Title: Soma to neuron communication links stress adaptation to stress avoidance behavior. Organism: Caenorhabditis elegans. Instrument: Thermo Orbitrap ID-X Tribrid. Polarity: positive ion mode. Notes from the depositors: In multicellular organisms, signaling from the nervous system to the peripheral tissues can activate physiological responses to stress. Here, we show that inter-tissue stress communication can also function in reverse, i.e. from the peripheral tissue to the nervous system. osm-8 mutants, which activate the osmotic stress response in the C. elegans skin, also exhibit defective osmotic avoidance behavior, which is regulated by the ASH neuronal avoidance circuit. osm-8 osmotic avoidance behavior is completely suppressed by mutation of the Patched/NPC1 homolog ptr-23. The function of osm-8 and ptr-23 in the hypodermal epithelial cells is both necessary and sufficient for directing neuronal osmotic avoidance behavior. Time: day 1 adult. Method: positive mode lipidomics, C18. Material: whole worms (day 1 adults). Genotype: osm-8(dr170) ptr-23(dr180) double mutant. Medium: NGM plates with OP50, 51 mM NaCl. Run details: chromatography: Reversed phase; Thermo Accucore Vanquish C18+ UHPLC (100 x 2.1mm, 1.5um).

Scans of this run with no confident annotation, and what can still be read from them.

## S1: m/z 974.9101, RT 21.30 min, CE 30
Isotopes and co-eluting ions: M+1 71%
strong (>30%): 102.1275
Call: Tentative composition C62H120NO6+. Confidence 0.58.

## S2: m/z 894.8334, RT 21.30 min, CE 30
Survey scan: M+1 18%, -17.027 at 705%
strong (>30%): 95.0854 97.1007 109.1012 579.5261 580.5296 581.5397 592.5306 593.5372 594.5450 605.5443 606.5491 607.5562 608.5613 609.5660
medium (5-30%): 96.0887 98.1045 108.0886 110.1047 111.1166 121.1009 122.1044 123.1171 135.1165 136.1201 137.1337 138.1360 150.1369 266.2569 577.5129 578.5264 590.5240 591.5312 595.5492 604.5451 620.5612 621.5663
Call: By mass alone: 135.1165 C10H15+, 123.1171 C9H15+, 109.1012 C8H13+, 97.1007 C7H13+, 95.0854 C7H11+.

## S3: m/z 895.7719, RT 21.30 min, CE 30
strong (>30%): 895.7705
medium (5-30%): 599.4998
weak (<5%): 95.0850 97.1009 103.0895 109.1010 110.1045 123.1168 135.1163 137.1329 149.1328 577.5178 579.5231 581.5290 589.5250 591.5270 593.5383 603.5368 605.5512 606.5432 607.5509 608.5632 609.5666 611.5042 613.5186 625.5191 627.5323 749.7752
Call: Tentative composition C56H104NaO6+.

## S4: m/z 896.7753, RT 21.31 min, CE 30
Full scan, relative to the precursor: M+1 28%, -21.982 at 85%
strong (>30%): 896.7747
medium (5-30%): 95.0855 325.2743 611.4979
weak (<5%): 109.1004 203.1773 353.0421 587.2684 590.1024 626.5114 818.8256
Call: Tentative composition C56H104NaO6+.

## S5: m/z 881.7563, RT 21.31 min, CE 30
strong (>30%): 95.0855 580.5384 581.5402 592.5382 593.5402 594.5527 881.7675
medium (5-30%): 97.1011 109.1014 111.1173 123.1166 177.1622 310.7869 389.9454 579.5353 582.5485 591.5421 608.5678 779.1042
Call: Tentative composition C55H102NaO6+. The spectrum may be mixed.

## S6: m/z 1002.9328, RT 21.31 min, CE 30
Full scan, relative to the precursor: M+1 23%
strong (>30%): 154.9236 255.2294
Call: Tentative composition C64H122NO6+. What was isolated is the M+2 isotope of that ion.

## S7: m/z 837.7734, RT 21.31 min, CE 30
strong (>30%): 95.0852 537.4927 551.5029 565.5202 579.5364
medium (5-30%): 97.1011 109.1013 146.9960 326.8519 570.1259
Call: Tentative composition C52H102NO6+. What was isolated is the M+1 isotope of that ion.

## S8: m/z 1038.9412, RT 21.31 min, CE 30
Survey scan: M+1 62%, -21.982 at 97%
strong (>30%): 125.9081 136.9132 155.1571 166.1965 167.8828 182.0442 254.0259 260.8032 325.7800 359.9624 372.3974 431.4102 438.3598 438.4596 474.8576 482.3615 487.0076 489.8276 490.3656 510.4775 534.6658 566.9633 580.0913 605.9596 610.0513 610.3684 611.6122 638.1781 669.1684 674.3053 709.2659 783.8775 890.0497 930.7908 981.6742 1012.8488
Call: Tentative composition C67H124NO6+. Much of the strong signal is not assigned to this ion.
